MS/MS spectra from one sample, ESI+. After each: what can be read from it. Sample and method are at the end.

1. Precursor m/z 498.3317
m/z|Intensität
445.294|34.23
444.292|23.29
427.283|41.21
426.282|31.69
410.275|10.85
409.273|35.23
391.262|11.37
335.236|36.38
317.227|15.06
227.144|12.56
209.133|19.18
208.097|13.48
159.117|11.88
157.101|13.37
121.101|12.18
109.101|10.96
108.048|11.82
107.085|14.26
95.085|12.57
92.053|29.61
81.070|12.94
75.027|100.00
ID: Low-mass fragments fit 159.117 C12H15+, 157.101 C12H13+, 121.101 C9H13+, 109.101 C8H13+, 107.085 C8H11+, 95.085 C7H11+, 81.070 C6H9+. No confident formula. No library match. RT = 216 s

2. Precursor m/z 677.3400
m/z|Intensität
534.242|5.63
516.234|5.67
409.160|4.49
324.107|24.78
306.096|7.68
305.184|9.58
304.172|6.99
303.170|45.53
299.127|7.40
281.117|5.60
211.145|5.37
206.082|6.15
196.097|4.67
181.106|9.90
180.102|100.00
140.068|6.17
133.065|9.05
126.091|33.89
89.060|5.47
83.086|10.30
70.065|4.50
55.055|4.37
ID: Low-mass fragments fit 89.060 C4H9O2+, 83.086 C6H11+. No confident formula. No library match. RT = 219 s

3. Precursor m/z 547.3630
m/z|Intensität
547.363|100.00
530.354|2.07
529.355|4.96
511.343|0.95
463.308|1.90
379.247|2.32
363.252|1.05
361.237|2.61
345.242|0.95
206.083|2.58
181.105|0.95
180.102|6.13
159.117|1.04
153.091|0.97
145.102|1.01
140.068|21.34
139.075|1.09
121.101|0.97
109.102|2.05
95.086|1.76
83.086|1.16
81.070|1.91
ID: Tentative composition C30H52NaO7+. This scan alone may not settle the call. RT = 224 s

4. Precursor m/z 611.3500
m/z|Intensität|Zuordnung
486.261|3.17|
361.175|3.09|
305.185|5.21|C17H25N2O3+
303.170|10.06|C17H23N2O3+
287.139|3.76|
181.105|10.85|
180.102|100.00|C10H14NO2+
ID: Ion C33H47N4O7+, likely [M+H]+ of C33H46N4O7; structure open. Estimated probability 0.84. RT = 225 s

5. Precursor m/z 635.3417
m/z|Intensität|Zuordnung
635.339|4.32|C33H48N4NaO7+ (precursor)
332.165|15.84|
331.163|100.00|
328.171|3.80|
327.167|11.43|
315.166|4.20|
299.199|4.10|
206.078|14.06|
204.064|8.57|
203.088|3.58|
202.084|39.55|
180.102|7.94|C10H14NO2+
148.073|13.75|C7H11NNaO+
140.068|3.77|
134.097|3.89|
ID: Ion C33H48N4NaO7+, likely [M+Na]+ of C33H48N4O7; structure open. Another ion of the same compound would help confirm this. Estimated probability 0.83. RT = 228 s

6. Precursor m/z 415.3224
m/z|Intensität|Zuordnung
415.322|67.24|C27H43O3+ (precursor)
398.316|28.42|
397.311|86.28|C27H41O2+ loss of H2O
379.300|81.84|C27H39O+ loss of 2 H2O
375.214|100.00|
373.198|40.28|
253.195|36.30|C19H25+
173.133|28.42|C13H17+
171.117|39.14|C13H15+
159.117|41.21|C12H15+
157.101|27.22|C12H13+
147.117|34.99|C11H15+
145.101|52.49|C11H13+
133.101|30.66|C10H13+
127.112|28.47|C8H15O+
121.101|39.11|C9H13+
119.085|32.18|C9H11+
109.101|76.90|C8H13+
107.085|41.33|C8H11+
95.086|62.60|C7H11+
93.070|30.42|C7H9+
81.070|56.20|C6H9+
ID: The ion is C27H43O3+. Estimated probability 0.92. RT = 229 s

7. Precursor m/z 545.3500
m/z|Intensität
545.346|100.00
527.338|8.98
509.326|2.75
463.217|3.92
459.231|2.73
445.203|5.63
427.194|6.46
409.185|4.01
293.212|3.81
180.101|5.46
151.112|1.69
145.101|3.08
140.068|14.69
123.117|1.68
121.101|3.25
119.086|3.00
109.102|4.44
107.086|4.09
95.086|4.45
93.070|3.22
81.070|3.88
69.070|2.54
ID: Neutral losses: H2O to 527.338, 2 H2O to 509.326. Low-mass fragments fit 145.101 C11H13+, 123.117 C9H15+, 121.101 C9H13+, 119.086 C9H11+, 109.102 C8H13+, 107.086 C8H11+, 95.086 C7H11+, 93.070 C7H9+, 81.070 C6H9+, 69.070 C5H9+. No confident formula. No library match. RT = 229 s

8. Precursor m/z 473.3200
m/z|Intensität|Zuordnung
473.323|58.15|C27H46NaO5+ (precursor)
455.315|16.99|C27H44NaO4+ loss of H2O
432.280|37.28|
431.277|100.00|C24H40NaO5+ loss of C3H6
180.102|62.65|
173.132|17.02|C13H17+
171.117|15.84|C13H15+
159.117|28.42|C12H15+
149.096|14.70|C10H13O+
147.117|20.85|C11H15+
145.101|17.44|C11H13+
140.068|82.57|
133.101|19.35|C10H13+
127.112|15.72|C8H15O+
123.117|15.33|C9H15+
121.101|26.15|C9H13+
119.086|14.90|C9H11+
109.101|37.01|C8H13+
107.085|24.16|C8H11+
95.086|25.85|C7H11+
93.070|17.75|C7H9+
81.070|25.93|C6H9+
ID: Tentative composition C27H46NaO5+. This scan alone may not settle the call. Estimated probability 0.69. RT = 232 s

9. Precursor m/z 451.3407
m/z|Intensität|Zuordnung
433.333|53.42|C27H45O4+ loss of H2O
415.321|76.51|C27H43O3+ loss of 2 H2O
414.303|52.44|
397.311|95.46|C27H41O2+ loss of 3 H2O
379.300|84.96|C27H39O+ loss of H8O4
271.205|38.35|
253.195|41.36|
251.179|56.45|
191.055|46.26|
147.117|47.73|C11H15+
146.058|58.54|
145.101|41.11|C11H13+
135.116|38.40|C10H15+
125.096|55.27|C8H13O+
121.101|42.80|C9H13+
119.085|38.11|C9H11+
109.101|79.30|C8H13+
107.086|55.66|C8H11+
95.086|65.72|C7H11+
93.070|41.14|C7H9+
85.065|100.00|C5H9O+
81.070|70.51|C6H9+
ID: The ion is C27H47O5+. This scan alone may not settle the call. Estimated probability 0.97. RT = 236 s

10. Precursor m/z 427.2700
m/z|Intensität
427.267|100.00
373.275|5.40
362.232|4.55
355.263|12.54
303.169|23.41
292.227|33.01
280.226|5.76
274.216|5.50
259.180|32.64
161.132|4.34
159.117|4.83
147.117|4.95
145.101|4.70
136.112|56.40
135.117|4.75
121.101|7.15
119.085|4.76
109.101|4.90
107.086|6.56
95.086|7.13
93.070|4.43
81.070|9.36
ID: Low-mass fragments fit 161.132 C12H17+, 159.117 C12H15+, 147.117 C11H15+, 145.101 C11H13+, 136.112 C9H14N+, 135.117 C10H15+, 121.101 C9H13+, 119.085 C9H11+, 109.101 C8H13+, 107.086 C8H11+, 95.086 C7H11+, 93.070 C7H9+, 81.070 C6H9+. No confident formula. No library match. RT = 239 s

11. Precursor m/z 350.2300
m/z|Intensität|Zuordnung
333.204|5.01|C20H29O4+ loss of NH3
316.199|17.13|
315.195|72.71|C20H27O3+ loss of H2O + NH3
305.210|21.85|C19H29O3+ loss of CH3NO
297.184|12.83|C20H25O2+ loss of 2 H2O + NH3
287.200|13.65|C19H27O2+ loss of CH5NO2
285.184|6.96|C19H25O2+ loss of CH7NO2
270.193|21.33|
269.190|100.00|C19H25O+ loss of CH7NO3
259.206|6.74|C18H27O+ loss of C2H5NO3
252.183|8.14|
251.179|36.60|C19H23+ loss of CH9NO4
241.195|4.00|C18H25+
213.127|4.06|
195.117|10.17|
175.112|4.92|C12H15O+
173.133|6.65|C13H17+
149.133|4.61|C11H17+
135.117|4.90|C10H15+
125.096|4.73|C8H13O+
121.101|4.46|C9H13+
95.086|5.37|C7H11+
ID: Tentatively CC(C)(O)c1ccc2c(c1)C(O)CC1C(C)(C(=O)O)CCCC21C or a related isomer (C20H28O4, [M+NH4]+). Estimated probability 0.64. RT = 241 s.
Candidates for C20H28O4 [M+NH4]+, with the chance of each: CC(C)(O)c1ccc2c(c1)C(O)CC1C(C)(C(=O)O)CCCC21C, p=0.28; CC(CO)c1ccc2c(c1)C(O)CC1C(C)(C(=O)O)CCCC21C, p=0.12; 1beta,7beta-Dihydroxydehydroabietic acid, CC(C)c1ccc2c(c1)C(O)CC1C(C)(C(=O)O)CCC(O)C21C, p=0.05; CC(C)(O)c1ccc2c(c1)CCC1C(C)(C(=O)O)CCC(O)C21C, p=0.03; CC(O)(CO)c1ccc2c(c1)CCC1C(C)(C(=O)O)CCCC21C, p=0.03; not listed, p=0.49

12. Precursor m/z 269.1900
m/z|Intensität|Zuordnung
269.190|100.00|C19H25O+ (precursor)
252.187|17.91|
251.180|60.16|C19H23+ loss of H2O
251.161|28.83|
236.156|26.22|
223.170|23.65|
223.148|12.06|C17H19+ loss of C2H6O
213.127|14.54|C15H17O+ loss of C4H8
209.133|14.94|C16H17+ loss of C3H8O
196.120|13.15|
195.117|75.83|C15H15+ loss of C4H10O
189.127|10.74|C13H17O+ loss of C6H8
183.117|8.84|C14H15+ loss of C5H10O
181.101|11.00|C14H13+ loss of C5H12O
175.112|15.41|C12H15O+ loss of C7H10
171.117|7.75|C13H15+ loss of C6H10O
169.101|7.88|C13H13+
113.964|9.42|
97.028|9.38|
95.086|15.17|C7H11+
81.070|14.51|C6H9+
69.070|11.23|C5H9+
ID: Ion C19H25O+, likely [M+H-H2O]+ of C19H26O2; structure open. This scan alone may not settle the call. Estimated probability 0.77. RT = 241 s

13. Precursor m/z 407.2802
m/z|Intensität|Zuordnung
390.272|10.11|
389.269|39.09|C24H37O4+ loss of H2O
372.261|8.03|
371.258|30.35|C24H35O3+ loss of 2 H2O
355.263|8.91|
354.251|8.98|
353.248|37.70|C24H33O2+ loss of 3 H2O
335.237|12.15|C24H31O+ loss of H8O4
159.117|8.04|C12H15+
157.101|5.95|C12H13+
150.100|13.27|
149.096|100.00|C10H13O+
147.117|6.43|C11H15+
145.101|6.98|C11H13+
133.101|5.39|C10H13+
121.101|6.15|C9H13+
109.101|5.91|C8H13+
107.086|7.36|C8H11+
95.086|9.69|C7H11+
85.028|8.26|C4H5O2+
81.070|7.24|C6H9+
60.081|5.40|
ID: Ion C24H39O5+, likely [M+H]+ of C24H38O5; structure open. This scan alone may not settle the call. Estimated probability 0.85. RT = 245 s

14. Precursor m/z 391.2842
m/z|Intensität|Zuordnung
373.274|23.33|C24H37O3+ loss of H2O
356.267|27.69|
355.263|100.00|C24H35O2+ loss of 2 H2O
337.252|14.75|C24H33O+ loss of 3 H2O
227.179|7.37|C17H23+
213.164|7.70|C16H21+
207.138|6.78|C13H19O2+
199.148|9.77|C15H19+
181.122|12.92|C11H17O2+
173.133|9.82|C13H17+
161.133|9.82|C12H17+
159.117|21.12|C12H15+
147.117|11.35|C11H15+
145.101|11.69|C11H13+
135.117|7.06|C10H15+
133.101|10.04|C10H13+
121.101|10.49|C9H13+
119.086|7.78|C9H11+
107.085|9.38|C8H11+
105.070|10.56|C8H9+
95.086|9.31|C7H11+
81.070|9.46|C6H9+
ID: [M+H-H2O]+ of C24H40O5; probably cholic acid, CC(CCC(=O)O)C1CCC2C3C(O)CC4CC(O)CCC4(C)C3CC(O)C12C or a near isomer. Estimated probability 0.74. RT = 246 s.
Candidates, with the chance of each: cholic acid, CC(CCC(=O)O)C1CCC2C3C(O)CC4CC(O)CCC4(C)C3CC(O)C12C as [M+H-H2O]+, p=0.35; CC(CCC(=O)O)C1CCC2C3CCC4CC(O)CCC4(C)C34OC4CC12C as [M+H]+, p=0.04; 3beta-Hydroxy-11-oxo-5beta-cholan-24-oic Acid, CC(CCC(=O)O)C1CCC2C3CCC4CC(O)CCC4(C)C3C(=O)CC12C as [M+H]+, p=0.04; CC(CCC(=O)O)C1CCC2C3C(O)CC4CC(O)CCC4(C)C3C(O)CC12C as [M+H-H2O]+, p=0.04; 3alpha,12alpha,15alpha-Trihydroxy-5beta-cholan-24-oic Acid, CC(CCC(=O)O)C1CC(O)C2C3CCC4CC(O)CCC4(C)C3CC(O)C12C as [M+H-H2O]+, p=0.04; not listed, p=0.49

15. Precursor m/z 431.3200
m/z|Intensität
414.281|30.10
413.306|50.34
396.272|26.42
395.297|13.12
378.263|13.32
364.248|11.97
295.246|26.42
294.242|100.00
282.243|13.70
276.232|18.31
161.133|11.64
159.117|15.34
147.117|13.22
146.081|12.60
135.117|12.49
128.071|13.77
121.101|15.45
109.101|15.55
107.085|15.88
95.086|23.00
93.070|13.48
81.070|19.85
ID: Neutral losses: 2 H2O to 395.297. Low-mass fragments fit 161.133 C12H17+, 159.117 C12H15+, 147.117 C11H15+, 146.081 C6H12NO3+, 135.117 C10H15+, 121.101 C9H13+, 109.101 C8H13+, 107.085 C8H11+, 95.086 C7H11+, 93.070 C7H9+, 81.070 C6H9+. No confident formula. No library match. RT = 249 s

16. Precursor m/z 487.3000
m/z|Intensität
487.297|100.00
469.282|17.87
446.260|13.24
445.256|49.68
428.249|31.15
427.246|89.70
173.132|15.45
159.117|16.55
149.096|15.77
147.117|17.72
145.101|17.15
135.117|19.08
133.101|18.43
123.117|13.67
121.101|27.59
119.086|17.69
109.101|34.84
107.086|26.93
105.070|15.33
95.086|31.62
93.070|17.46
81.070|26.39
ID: Neutral losses: C3H6 to 445.256. Low-mass fragments fit 159.117 C12H15+, 147.117 C11H15+, 145.101 C11H13+, 135.117 C10H15+, 133.101 C10H13+, 123.117 C9H15+, 121.101 C9H13+, 119.086 C9H11+, 109.101 C8H13+, 107.086 C8H11+, 105.070 C8H9+, 95.086 C7H11+, 93.070 C7H9+, 81.070 C6H9+. Formula candidates: C24H43N2O8+ (96% of fragment height). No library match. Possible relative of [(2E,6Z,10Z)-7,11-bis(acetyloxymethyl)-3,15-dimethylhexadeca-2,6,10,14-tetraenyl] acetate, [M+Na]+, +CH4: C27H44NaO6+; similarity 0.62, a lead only. RT = 251 s

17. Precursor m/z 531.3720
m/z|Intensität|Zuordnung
531.369|100.00|C32H51O6+ (precursor)
513.357|2.90|C32H49O5+ loss of H2O
463.241|2.72|
379.248|2.16|C22H35O5+
363.252|4.19|C22H35O4+
361.237|2.18|C22H33O4+
345.240|4.19|C22H33O3+
291.194|1.76|C18H27O3+
191.105|1.15|C12H15O2+
167.108|2.20|C10H15O2+
147.081|1.84|C10H11O+
135.117|1.63|C10H15+
125.097|1.89|C8H13O+
123.117|1.89|C9H15+
123.081|1.18|C8H11O+
121.102|2.11|C9H13+
109.101|2.60|C8H13+
107.086|3.06|C8H11+
95.086|3.62|C7H11+
83.086|2.64|C6H11+
81.070|2.72|C6H9+
67.055|1.86|C5H7+
ID: Tentative composition C32H51O6+. This scan alone may not settle the call. Estimated probability 0.74. RT = 252 s

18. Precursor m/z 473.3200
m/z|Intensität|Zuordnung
473.324|100.00|C27H46NaO5+ (precursor)
455.314|10.20|C27H44NaO4+ loss of H2O
431.276|29.52|C24H40NaO5+ loss of C3H6
409.168|16.04|
345.151|12.35|
173.132|10.39|C13H17+
159.117|12.84|C12H15+
149.096|17.18|C10H13O+
147.117|10.44|C11H15+
145.101|10.70|C11H13+
140.068|26.29|
135.117|10.92|C10H15+
133.101|13.01|C10H13+
123.117|13.76|C9H15+
121.101|18.71|C9H13+
119.086|13.92|C9H11+
109.101|21.75|C8H13+
107.086|19.30|C8H11+
95.086|22.34|C7H11+
93.070|10.35|C7H9+
81.070|20.91|C6H9+
69.070|9.92|C5H9+
ID: Ion C27H46NaO5+, likely [M+Na]+ of C27H46O5; structure open. Estimated probability 0.72. RT = 256 s.
Candidates for C27H46O5 [M+Na]+, with the chance of each: CC(C)OC(=O)CCC(C)C1CCC2C3C(O)C(O)C4CC(O)CCC4(C)C3CCC12C, p=0.14; CCCOC(=O)CCC(C)C1CCC2C3C(O)CC4CC(O)CCC4(C)C3CC(O)C12C, p=0.03; not listed, p=0.83

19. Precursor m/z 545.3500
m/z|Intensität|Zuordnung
545.351|100.00|C32H49O7+ (precursor)
528.338|5.29|
527.341|14.89|C32H47O6+ loss of H2O
509.322|5.98|C32H45O5+ loss of 2 H2O
501.356|2.87|C31H49O5+ loss of CO2
491.313|2.57|C32H43O4+ loss of 3 H2O
353.230|5.40|C20H33O5+
242.085|5.21|
211.095|9.74|
180.102|2.53|
147.116|2.86|C11H15+
145.102|2.51|C11H13+
140.068|12.23|
133.101|4.75|C10H13+
125.096|2.44|C8H13O+
121.101|4.73|C9H13+
119.086|2.44|C9H11+
109.101|5.29|C8H13+
107.086|6.17|C8H11+
105.070|2.26|C8H9+
95.086|6.84|C7H11+
81.070|6.55|C6H9+
ID: Tentative composition C32H49O7+. Estimated probability 0.57. RT = 260 s

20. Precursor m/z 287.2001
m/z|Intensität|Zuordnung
287.200|47.85|C19H27O2+ (precursor)
269.190|14.03|C19H25O+ loss of H2O
241.195|34.06|C18H25+ loss of CH2O2
199.150|9.57|C15H19+ loss of C4H8O2
185.133|9.63|C14H17+
171.117|10.69|C13H15+
167.034|100.00|
159.117|11.14|C12H15+
147.117|9.55|C11H15+
147.044|76.06|C9H7O2+
134.104|10.88|
133.101|30.61|C10H13+
132.089|13.54|
131.086|17.51|C10H11+
121.101|26.35|C9H13+
119.086|20.89|C9H11+
109.101|14.38|C8H13+
107.086|25.65|C8H11+
105.070|10.39|C8H9+
95.086|18.17|C7H11+
93.070|9.38|C7H9+
81.070|14.57|C6H9+
ID: The ion is C19H27O2+. Estimated probability 0.99. RT = 260 s

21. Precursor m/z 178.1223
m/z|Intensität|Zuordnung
178.123|100.00|C11H16NO+ (precursor)
150.027|1.61|
149.023|11.30|
133.101|1.56|
121.101|1.93|C9H13+ loss of C2H3NO
120.052|3.31|
119.049|40.26|C8H7O+ loss of C3H9N
107.086|1.35|
91.054|8.95|C7H7+ loss of C4H9NO
59.073|1.40|
59.050|2.29|C3H7O+
58.066|18.21|C3H8N+
ID: Tentatively trimethyl(phenacyl)azanium, C[N+](C)(C)CC(=O)c1ccccc1 (C11H16NO, [M]+). Estimated probability 0.60. RT = 263 s.
Candidates for C11H16NO [M]+, with the chance of each: trimethyl(phenacyl)azanium, C[N+](C)(C)CC(=O)c1ccccc1, p=0.60; not listed, p=0.40

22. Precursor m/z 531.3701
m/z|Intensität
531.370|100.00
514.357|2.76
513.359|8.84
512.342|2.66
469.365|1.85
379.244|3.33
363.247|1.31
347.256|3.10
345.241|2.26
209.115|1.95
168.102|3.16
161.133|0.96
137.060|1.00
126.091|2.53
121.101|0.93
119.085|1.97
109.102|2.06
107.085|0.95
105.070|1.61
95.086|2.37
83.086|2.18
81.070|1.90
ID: Neutral losses: H2O to 513.359. Low-mass fragments fit 161.133 C12H17+, 121.101 C9H13+, 119.085 C9H11+, 109.102 C8H13+, 107.085 C8H11+, 105.070 C8H9+, 95.086 C7H11+, 83.086 C6H11+, 81.070 C6H9+. No confident formula. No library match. RT = 263 s

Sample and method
Organism or sample type: Rattus norvegicus
Mass spectrometer: Q Exactive
Preparation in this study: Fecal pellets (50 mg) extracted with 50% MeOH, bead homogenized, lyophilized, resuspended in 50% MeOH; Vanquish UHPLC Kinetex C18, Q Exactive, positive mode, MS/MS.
This injection: material: feces
Data set: ONR RatStudy
Tags: Sleep Deprivation
